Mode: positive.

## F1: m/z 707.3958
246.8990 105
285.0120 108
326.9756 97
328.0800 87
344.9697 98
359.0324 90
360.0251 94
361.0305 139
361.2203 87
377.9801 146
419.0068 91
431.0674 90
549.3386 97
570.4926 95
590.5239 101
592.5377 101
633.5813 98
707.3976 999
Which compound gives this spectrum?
Best ion formula, uncertain: C36H60NaO12+. This scan alone may not settle the call. Observed at 7.9 min.

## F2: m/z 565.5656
193.1172 42
237.1468 51
242.8491 34
274.0538 35
280.2660 51
281.2954 214 C18H37N2+
282.2781 999 C18H36NO+
283.2773 134
299.2819 52
299.3090 155
309.3252 135 C20H41N2+
310.3094 884 C20H40NO+
311.3142 198
327.3326 62
327.3735 40
328.3280 38
351.1863 62
544.5118 42
Identity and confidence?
[M+H]+ of C36H72N2O2; probably N-[2-(hexadecanoylamino)ethyl]octadecanamide, CCCCCCCCCCCCCCCCCC(=O)NCCNC(=O)CCCCCCCCCCCCCCC or a near isomer. Likely class: Fatty Acyls. This scan alone may not settle the call. Confidence 0.73. Observed at 9.5 min.
Ranked candidates for C36H72N2O2 [M+H]+: N-[2-(hexadecanoylamino)ethyl]octadecanamide, CCCCCCCCCCCCCCCCCC(=O)NCCNC(=O)CCCCCCCCCCCCCCC (0.73) | none of these (0.27)

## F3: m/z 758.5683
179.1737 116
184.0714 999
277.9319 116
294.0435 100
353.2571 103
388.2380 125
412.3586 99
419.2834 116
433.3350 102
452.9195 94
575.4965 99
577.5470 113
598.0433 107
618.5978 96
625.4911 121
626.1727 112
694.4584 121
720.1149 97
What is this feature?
The ion is C42H81NO8P+. Observed at 8.0 min.

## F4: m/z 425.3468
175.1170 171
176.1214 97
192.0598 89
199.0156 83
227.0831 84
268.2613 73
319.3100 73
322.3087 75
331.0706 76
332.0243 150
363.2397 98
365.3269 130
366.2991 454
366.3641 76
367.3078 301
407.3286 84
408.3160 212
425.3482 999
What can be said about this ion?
The ion is C23H45N4O3+. This scan alone may not settle the call. Observed at 6.3 min.

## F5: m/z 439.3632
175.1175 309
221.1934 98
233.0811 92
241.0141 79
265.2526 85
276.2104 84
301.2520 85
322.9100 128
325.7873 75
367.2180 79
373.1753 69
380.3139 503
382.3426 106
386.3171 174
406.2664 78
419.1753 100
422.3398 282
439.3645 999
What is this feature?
Probably FA 18:1 amide of arginine, C24H46N4O3, as [M+H]+. Observed at 6.6 min.

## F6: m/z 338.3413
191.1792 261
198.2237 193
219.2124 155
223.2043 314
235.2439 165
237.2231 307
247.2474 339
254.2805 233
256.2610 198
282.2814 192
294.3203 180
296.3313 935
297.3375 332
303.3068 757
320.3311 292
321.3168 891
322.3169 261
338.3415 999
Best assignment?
The ion is C22H44NO+. Observed at 9.2 min.

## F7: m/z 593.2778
213.1634 63 C16H21+
223.0678 37
229.1959 58 C17H25+
272.1372 44 C12H20N2O5+•
312.8423 53
390.8432 42
418.9991 36
427.3110 42
449.8929 50
460.2353 53 C28H32N2O4+•
475.2853 55 C32H35N4+
487.2680 44
492.2536 102 C33H34NO3+
505.2215 55 C31H29N4O3+ (C4H8O2 lost)
533.2535 86 C33H33N4O3+ (C2H4O2 lost)
534.2593 74
566.2894 36
593.2751 999 C35H37N4O5+ (precursor)
What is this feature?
Best ion formula, uncertain: C35H37N4O5+. This scan alone may not settle the call. Confidence 0.56. Observed at 8.3 min.

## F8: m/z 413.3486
175.1186 236 C6H15N4O2+
220.0197 68
235.1487 59
279.0835 91
310.3141 78
311.3132 61
336.2844 73
340.2182 75
350.3235 106
350.9380 55
353.3204 99
354.2977 518
355.3059 126 C19H39N4O2+ (C3H6O lost)
393.0146 86
396.3220 286 C22H42N3O3+ (NH3 lost)
397.3297 75
411.3372 92
413.3488 999 C22H45N4O3+ (precursor)
What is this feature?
The ion is C22H45N4O3+. This scan alone may not settle the call. Confidence 0.95. Observed at 6.4 min.

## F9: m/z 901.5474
545.2242 39
546.2251 51
573.2137 100 C34H29N4O5+
575.2630 37
605.2386 999 C35H33N4O6+
606.2397 354
607.2455 68
622.2434 54
623.2477 419 C35H35N4O7+
624.2575 125 C35H36N4O7+•
625.2578 35
661.3016 44 C39H41N4O6+
825.5134 35
885.5627 140
886.5516 73
887.5719 36
897.7587 50
898.7568 51
What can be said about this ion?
Ion C55H73N4O7+, likely [M+H]+ of C55H72N4O7; structure open. Likely class: Tetrapyrroles and derivatives. Confidence 0.82. Observed at 9.6 min.
Ranked candidates for C55H72N4O7 [M+H]+: C=Cc1c(C)c2cc3nc(c4c5[nH]c(cc6nc(cc1[nH]2)C(C=O)=C6CC)c(C)c5C(=O)C4(O)C(=O)OC)C(CCC(=O)OCC=C(C)CCCC(C)CCCC(C)CCCC(C)C)C3C (0.27) | C=CC1=C(C)C2=NC1=CC1=NC(=CC3=NC4=C(C5=NC(=C2)C(C)C5CCC(=O)OCC=C(C)CCCC(C)CCCC(C)CCCC(C)C)C2(C(=O)OC)OOC2(O)C4=C3C)C(CC)=C1C (0.04) | none of these (0.69)

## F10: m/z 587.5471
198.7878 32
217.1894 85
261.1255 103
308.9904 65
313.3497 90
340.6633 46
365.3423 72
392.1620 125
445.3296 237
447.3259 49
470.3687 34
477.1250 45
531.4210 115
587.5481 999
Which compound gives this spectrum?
Best ion formula, uncertain: C36H72N2NaO2+. Another ion of the same compound would help confirm this. Observed at 9.4 min.

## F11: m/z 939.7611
257.1212 40
417.2943 45
586.3815 53
601.5224 48
603.5316 107
604.5372 42
605.5353 60 C35H73O7+
619.5491 47 C36H75O7+
625.5173 41
709.4993 39
797.6332 48
809.6237 999 C49H86NaO7+
810.6263 351
811.6381 137 C49H88NaO7+
921.7524 131 C57H102NaO7+ (H2O lost)
922.7560 51
936.1768 42
939.7751 253
What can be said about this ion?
Best ion formula, uncertain: C57H104NaO8+. Observed at 9.1 min.

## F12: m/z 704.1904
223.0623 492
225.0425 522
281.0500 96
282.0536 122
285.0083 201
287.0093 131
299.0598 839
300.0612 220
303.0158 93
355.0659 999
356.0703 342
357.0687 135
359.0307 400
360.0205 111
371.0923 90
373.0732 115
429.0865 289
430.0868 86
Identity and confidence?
Likely siloxane background ion. Confidence 0.95. Observed at 8.7 min.

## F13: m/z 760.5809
184.0759 999 C12H10NO+
185.0745 100
186.0878 59 C5H17NO4P+
187.0708 55
298.2646 53
340.3207 60 C21H42NO2+
348.9875 55
391.0742 55
547.4216 55
551.5400 58 C36H71O3+
575.5024 548 C37H67O4+
576.5153 242 C40H66NO+
577.5313 73
578.5251 102 C33H73NO4P+
619.5302 94 C39H71O5+
667.7278 89
702.8688 55
758.5551 79
Best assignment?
A weak lead: PC 34:1, C42H82NO8P, [M+H]+. Confidence 0.57. Observed at 8.9 min.

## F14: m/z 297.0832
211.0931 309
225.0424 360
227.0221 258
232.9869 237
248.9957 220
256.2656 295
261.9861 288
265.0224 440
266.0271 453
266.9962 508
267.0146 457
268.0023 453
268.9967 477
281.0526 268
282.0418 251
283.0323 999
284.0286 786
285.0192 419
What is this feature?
Likely siloxane background ion. This scan alone may not settle the call. Confidence 0.92. Observed at 8.6 min.

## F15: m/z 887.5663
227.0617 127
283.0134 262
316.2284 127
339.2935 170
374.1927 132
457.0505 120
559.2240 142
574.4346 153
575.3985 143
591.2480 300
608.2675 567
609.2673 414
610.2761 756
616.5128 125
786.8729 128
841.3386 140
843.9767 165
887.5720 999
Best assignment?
Best ion formula, uncertain: C55H75N4O6+. Observed at 8.6 min.

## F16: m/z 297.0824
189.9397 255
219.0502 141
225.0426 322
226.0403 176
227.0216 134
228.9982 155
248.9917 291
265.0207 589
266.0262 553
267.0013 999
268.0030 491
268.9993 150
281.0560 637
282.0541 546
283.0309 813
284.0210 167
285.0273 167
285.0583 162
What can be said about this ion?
Likely siloxane background ion. This scan alone may not settle the call. Confidence 0.93. Observed at 7.0 min.

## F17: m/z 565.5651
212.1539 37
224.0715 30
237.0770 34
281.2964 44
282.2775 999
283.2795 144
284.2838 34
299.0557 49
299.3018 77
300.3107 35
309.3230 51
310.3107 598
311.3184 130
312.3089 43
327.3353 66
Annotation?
The ion is C36H73N2O2+. Observed at 9.5 min.

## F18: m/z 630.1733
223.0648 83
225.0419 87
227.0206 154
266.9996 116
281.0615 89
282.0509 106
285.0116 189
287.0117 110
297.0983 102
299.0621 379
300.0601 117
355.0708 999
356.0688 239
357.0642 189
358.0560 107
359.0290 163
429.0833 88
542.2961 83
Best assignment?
Likely siloxane background ion. This scan alone may not settle the call. Confidence 0.93. Observed at 8.2 min.

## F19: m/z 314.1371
184.1106 65
212.1075 76 C14H14NO+
268.0963 999 C16H14NO3+ (C2H6O lost)
269.1008 141
270.1053 54
286.1067 200 C16H16NO4+ (C2H4 lost)
287.1100 89
Which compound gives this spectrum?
Likely Coumarin 314, CCOC(=O)c1cc2cc3c4c(c2oc1=O)CCCN4CCC3 (C18H19NO4, [M+H]+). Likely class: Coumarins and derivatives. This scan alone may not settle the call. Confidence 0.84. Observed at 5.6 min.
Ranked candidates for C18H19NO4 [M+H]+: Coumarin 314, CCOC(=O)c1cc2cc3c4c(c2oc1=O)CCCN4CCC3 (0.84) | none of these (0.16)

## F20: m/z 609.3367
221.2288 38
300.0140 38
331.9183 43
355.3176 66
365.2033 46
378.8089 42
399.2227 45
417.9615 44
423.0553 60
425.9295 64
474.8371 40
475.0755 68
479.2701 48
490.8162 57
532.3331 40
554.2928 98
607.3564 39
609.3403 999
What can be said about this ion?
Best ion formula, uncertain: C34H50NaO8+. Another ion of the same compound would help confirm this. Observed at 7.5 min.

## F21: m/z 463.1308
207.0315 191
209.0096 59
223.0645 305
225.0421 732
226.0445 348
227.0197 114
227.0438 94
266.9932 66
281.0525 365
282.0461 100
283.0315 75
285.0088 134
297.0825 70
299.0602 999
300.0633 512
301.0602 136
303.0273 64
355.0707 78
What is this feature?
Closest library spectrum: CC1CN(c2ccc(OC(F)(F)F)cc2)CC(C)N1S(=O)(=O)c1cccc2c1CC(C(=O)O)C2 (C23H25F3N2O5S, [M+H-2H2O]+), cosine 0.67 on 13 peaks; too weak to name it. No confident formula. Observed at 7.8 min.

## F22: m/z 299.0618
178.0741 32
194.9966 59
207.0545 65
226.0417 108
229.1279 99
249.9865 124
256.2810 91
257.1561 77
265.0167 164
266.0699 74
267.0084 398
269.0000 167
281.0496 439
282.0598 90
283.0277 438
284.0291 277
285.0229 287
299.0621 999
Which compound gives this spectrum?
Likely metal adduct ion. This scan alone may not settle the call. Confidence 0.73. Observed at 8.0 min.

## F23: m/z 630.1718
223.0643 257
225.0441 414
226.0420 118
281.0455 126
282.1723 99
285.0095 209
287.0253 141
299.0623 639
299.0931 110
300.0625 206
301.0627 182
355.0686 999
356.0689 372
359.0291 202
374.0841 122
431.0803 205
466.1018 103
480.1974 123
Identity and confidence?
Likely siloxane background ion. Confidence 0.95. Observed at 8.1 min.

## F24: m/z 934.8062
245.2251 156 C18H29+
263.2404 146
339.2934 190
340.2960 92
493.3875 97 C30H53O5+
601.5159 914 C39H69O4+
602.5214 288
603.5327 999 C39H71O4+
604.5343 589
605.5284 157
617.5123 357 C39H69O5+
618.5190 131 C39H70O5+•
654.2605 95
655.2816 87
809.6229 449
921.7405 128
932.6918 103
933.1758 209
What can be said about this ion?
Best ion formula, uncertain: C57H108NO8+. Observed at 9.6 min.

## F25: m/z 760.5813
184.0750 999 C12H10NO+
184.1053 68
185.0788 71
266.2502 67
350.2755 69
352.2814 69
363.2751 79
397.3837 59 C29H49+
467.7906 59
469.0193 67
479.3669 96
575.5026 494 C37H67O4+
576.4993 155 C36H66NO4+
577.5133 81
587.3514 71
665.0439 56
709.5411 55
724.5530 67
What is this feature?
A weak lead: PC 34:1, C42H82NO8P, [M+H]+. Confidence 0.64. Observed at 8.8 min.

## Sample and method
MS platform: maXis
Study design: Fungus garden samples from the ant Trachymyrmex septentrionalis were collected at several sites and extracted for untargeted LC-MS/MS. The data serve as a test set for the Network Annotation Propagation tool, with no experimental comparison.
Method: C18 reversed phase, ESI, maXis Q-TOF
Run type: blank
Title: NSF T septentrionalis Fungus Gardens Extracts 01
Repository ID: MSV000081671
